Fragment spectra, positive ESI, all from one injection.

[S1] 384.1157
188.0575,5 192.0514,3 196.0584,2 206.0670,3 234.0562,3 252.0714,100 [C9H10N5O4+ from *n1cnc2c(NC(CC(=O)O)C(=O)O)ncnc21] 253.0738,17 254.0795,4 286.8689,2 311.9221,3 315.2706,4 331.2059,2 337.0010,3 343.0381,3 346.9344,3 359.8081,2 384.1162,53 [precursor]
Best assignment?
Likely S-N6-succinyladenosine, O=C(O)CC(Nc1ncnc2c1ncn2C1OC(CO)C(O)C1O)C(=O)O (C14H17N5O8, [M+H]+). Likely class: Purine nucleosides. Observed at 1.2 min.
Chance of each structure for C14H17N5O8 [M+H]+: S-N6-succinyladenosine, O=C(O)CC(Nc1ncnc2c1ncn2C1OC(CO)C(O)C1O)C(=O)O (82%); not listed (18%)

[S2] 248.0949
84.0477,7 84.9523,7 85.0211,5 86.0917,9 101.0581,10 [C5H9O2+] 107.0465,9 125.0597,9 [C7H9O2+] 135.0371,7 151.0383,5 [C8H7O3+] 162.0175,7 171.0633,13 [C8H11O4+] 189.0853,10 189.1207,6 201.1220,8 205.9612,7 231.0670,100 [C10H15O4S+] 233.0624,7 233.1454,4 248.0972,19
Identity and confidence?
Ion formula probably C10H18NO4S+. This scan alone may not settle the call. Observed at 1.3 min.

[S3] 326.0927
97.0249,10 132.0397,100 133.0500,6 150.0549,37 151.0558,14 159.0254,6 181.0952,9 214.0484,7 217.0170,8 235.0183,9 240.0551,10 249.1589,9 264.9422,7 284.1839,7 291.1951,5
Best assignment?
No annotation. Observed at 1.5 min.

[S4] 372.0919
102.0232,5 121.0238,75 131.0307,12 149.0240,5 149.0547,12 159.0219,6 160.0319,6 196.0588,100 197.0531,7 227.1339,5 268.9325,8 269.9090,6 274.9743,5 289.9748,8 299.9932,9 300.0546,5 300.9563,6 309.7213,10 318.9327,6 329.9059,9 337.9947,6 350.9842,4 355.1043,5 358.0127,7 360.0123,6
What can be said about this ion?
Ion formula C15H18NO10+; adduct and structure open. This scan alone may not settle the call. Much of the strong signal is not assigned to this ion. Observed at 1.6 min.

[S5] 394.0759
98.0177,3 157.0883,5 164.9171,5 177.1262,5 195.1209,4 197.0621,3 218.0049,7 [C8H5NNaO5+] 218.0405,100 [C9H9NNaO4+] 218.0778,4 [C10H13NNaO3+] 219.0438,11 246.0233,3 270.0232,4 337.0476,4 337.1038,13 349.1964,4 350.0775,4 358.1146,4 394.0738,62 [precursor]
Annotation?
Likely formula C15H17NO10 ([M+Na]+, ion C15H17NNaO10+). This scan alone may not settle the call. Observed at 1.6 min.
Chance of each structure for C15H17NO10 [M+Na]+: O=C(O)CNC(=O)c1ccccc1OC1OC(C(=O)O)C(O)C(O)C1O (18%); salicyluric beta-glucuronide, O=C(CNC(=O)c1ccccc1O)OC1OC(C(=O)O)C(O)C(O)C1O (3%); not listed (79%)

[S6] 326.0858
98.9715,4 99.9455,6 125.1250,5 132.0052,5 132.0405,100 133.0444,16 150.0450,13 151.0275,4 176.9695,4 204.9162,5 227.0178,4 [C9H7O7+] 256.8912,6 265.8932,4 266.1562,4 272.9138,5 285.2714,8 298.9283,4
Annotation?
Ion formula probably C14H16NO8+. This scan alone may not settle the call. Observed at 1.6 min.

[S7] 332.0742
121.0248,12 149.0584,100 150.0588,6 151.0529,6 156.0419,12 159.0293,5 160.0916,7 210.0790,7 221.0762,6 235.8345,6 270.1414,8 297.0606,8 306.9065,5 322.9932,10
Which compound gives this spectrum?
Neutral losses: C6H8O6 to 156.0419. Observed at 1.9 min.

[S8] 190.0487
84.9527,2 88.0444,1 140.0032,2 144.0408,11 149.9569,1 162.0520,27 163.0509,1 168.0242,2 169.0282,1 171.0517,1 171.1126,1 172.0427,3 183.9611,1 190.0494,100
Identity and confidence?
Ion formula C10H8NO3+; adduct and structure open. This scan alone may not settle the call. Observed at 2.0 min.

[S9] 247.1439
118.0651,8 [C8H8N+] 143.0696,4 144.0444,7 [C9H6NO+] 144.0823,5 146.0641,16 170.0645,4 188.0694,100 [C11H10NO2+] 190.0629,5 202.0298,6 229.0418,3 247.1444,18 [precursor]
Identity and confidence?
Ion formula C14H19N2O2+; adduct and structure open. This scan alone may not settle the call. Observed at 2.0 min.

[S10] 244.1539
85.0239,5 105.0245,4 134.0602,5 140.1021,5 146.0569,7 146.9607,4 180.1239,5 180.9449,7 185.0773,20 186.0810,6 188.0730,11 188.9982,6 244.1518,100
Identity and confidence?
Ion formula C12H22NO4+; adduct and structure open. This scan alone may not settle the call. Observed at 2.0 min.

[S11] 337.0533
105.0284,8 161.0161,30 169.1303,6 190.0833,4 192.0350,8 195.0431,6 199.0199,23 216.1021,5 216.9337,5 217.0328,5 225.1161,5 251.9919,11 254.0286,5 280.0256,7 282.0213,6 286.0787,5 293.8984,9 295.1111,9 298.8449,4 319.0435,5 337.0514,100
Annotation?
Ion formula probably C13H14NaO9+. This scan alone may not settle the call. Observed at 2.0 min.

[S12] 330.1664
90.0575,8 95.0804,8 106.0434,13 107.0491,6 118.0401,7 [C6H4N3+] 137.1270,6 141.0703,7 [C11H9+] 149.0300,5 149.0560,100 [C4H9N2O4+] 152.0624,7 163.0821,9 197.1271,10 [C10H17N2O2+] 239.0167,5 243.0514,12 243.1315,6 [C11H19N2O4+] 249.0785,6 282.1039,6 287.0856,5 291.9627,6 297.1484,8 312.1454,17 327.6908,7 328.0864,8 328.2023,5
Identity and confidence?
Ion formula probably C14H24N3O6+. This ion alone may not settle the call. Observed at 2.1 min.

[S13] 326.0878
85.0248,5 101.0268,4 113.0137,8 131.0311,7 149.0563,7 150.0297,6 150.0520,100 162.0244,4 164.0641,5 181.9796,4 188.0256,5 192.0591,6 218.0797,4 [C12H12NO3+] 227.0562,4 235.0488,4 245.0631,4 [C10H13O7+] 260.0217,8 261.0285,9 264.0188,5 268.9354,7 270.9547,6 278.0333,4 290.0566,5 295.0169,7 298.0486,4 308.0259,21 309.0264,6 326.0845,21 [precursor]
Which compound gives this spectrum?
Ion formula C14H16NO8+; adduct and structure open. This scan alone may not settle the call. Observed at 2.1 min.

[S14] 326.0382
137.0614,3 140.9974,4 141.0163,14 150.0515,57 151.0224,4 152.0480,3 159.0276,8 192.0627,4 197.0176,4 [C8H9N2S2+] 232.0256,6 [C9H6N5OS+] 232.0597,4 233.0328,11 246.0550,6 247.0474,5 261.0339,15 262.0388,5 263.9987,13 [C9H6N5OS2+] 264.9601,4 279.0236,7 279.9939,6 [C9H6N5O2S2+] 290.0567,4 305.9377,4 307.6643,5 308.0260,20 [C11H10N5O2S2+] 309.0294,8 310.0316,6 314.9295,4 326.0378,100 [precursor]
What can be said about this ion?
Ion formula probably C11H12N5O3S2+. Observed at 2.1 min.
Chance of each structure for C11H11N5O3S2 [M+H]+: Urothion, CSc1c(C(O)CO)sc2nc3nc(N)[nH]c(=O)c3nc12 (39%); not listed (61%)

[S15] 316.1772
85.0234,5 102.0920,6 105.0211,4 121.0254,4 125.1164,3 137.0568,8 149.0578,100 [C9H9O2+ from *CCOC(=O)c1ccccc1] 150.0601,13 152.0260,4 155.0691,6 [C8H11O3+] 175.0791,4 208.0934,3 211.0885,5 213.2200,5 222.1265,3 227.0367,3 232.9812,4 235.9981,3 250.9430,3 270.9145,4 272.9989,4 275.9821,3 287.0312,4 314.1586,6 316.1770,35 [precursor]
What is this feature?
Likely 2-[2-[2-(2-hydroxyethoxy)ethoxy]ethoxy]ethyl benzoate, O=C(OCCOCCOCCOCCO)c1ccccc1 (C15H22O6, [M+NH4]+). Observed at 2.1 min.
Chance of each structure for C15H22O6 [M+NH4]+: 2-[2-[2-(2-hydroxyethoxy)ethoxy]ethoxy]ethyl benzoate, O=C(OCCOCCOCCOCCO)c1ccccc1 (71%); not listed (29%)

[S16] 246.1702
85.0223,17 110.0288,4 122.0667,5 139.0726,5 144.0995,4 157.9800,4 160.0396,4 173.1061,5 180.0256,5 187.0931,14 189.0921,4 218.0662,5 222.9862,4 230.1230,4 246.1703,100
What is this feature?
Ion formula C12H24NO4+; adduct and structure open. This scan alone may not settle the call. Observed at 2.1 min.

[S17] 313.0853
123.0574,7 [C3H11N2OS+] 130.0476,8 [C5H8NO3+] 139.1106,7 [C9H15O+] 140.0153,21 [C6H6NOS+] 149.0582,100 [C9H9O2+] 155.1031,7 162.0160,6 162.9900,6 164.0380,7 [C5H10NO3S+] 166.0321,33 [C8H8NOS+] 180.0115,10 [C8H6NO2S+] 180.0863,11 181.0445,8 182.0339,7 184.0574,8 192.0594,8 208.0451,63 209.0468,18 215.0738,8 [C10H15O3S+] 229.0781,7 230.0722,6 253.0699,6 263.9872,10 271.0748,25 [C11H15N2O4S+] 295.0784,30 297.1019,6 311.1524,8 313.0821,25 [precursor]
Annotation?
[M+H]+ of C13H16N2O5S; best candidate, uncertain: Acetaminophen mercapturate, CC(=O)Nc1ccc(O)c(SCC(NC(C)=O)C(=O)O)c1. Likely class: Carboxylic acids and derivatives. This scan alone may not settle the call. Observed at 2.1 min.
Chance of each structure for C13H16N2O5S [M+H]+: Acetaminophen mercapturate, CC(=O)Nc1ccc(O)c(SCC(NC(C)=O)C(=O)O)c1 (70%); not listed (30%)

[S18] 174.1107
100.0343,12 128.1098,3 153.0240,5 154.9445,3 156.1002,100 [C8H14NO2+] 157.0999,7 174.1133,24 [precursor]
What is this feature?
Likely formula C8H15NO3 ([M+H]+, ion C8H16NO3+). Observed at 2.1 min.

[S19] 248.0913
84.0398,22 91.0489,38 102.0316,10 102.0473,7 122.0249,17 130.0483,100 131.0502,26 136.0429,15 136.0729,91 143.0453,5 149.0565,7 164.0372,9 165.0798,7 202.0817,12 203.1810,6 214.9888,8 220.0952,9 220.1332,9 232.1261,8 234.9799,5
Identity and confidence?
Ion formula probably C13H14NO4+. Observed at 2.2 min.

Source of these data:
Sample origin: Homo sapiens
MS platform: maXis
Study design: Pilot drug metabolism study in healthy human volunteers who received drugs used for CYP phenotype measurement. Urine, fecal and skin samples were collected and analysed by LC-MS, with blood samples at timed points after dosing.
Clinical group: healthy
Material: urine
Data set: DrugMetabolism
Tags: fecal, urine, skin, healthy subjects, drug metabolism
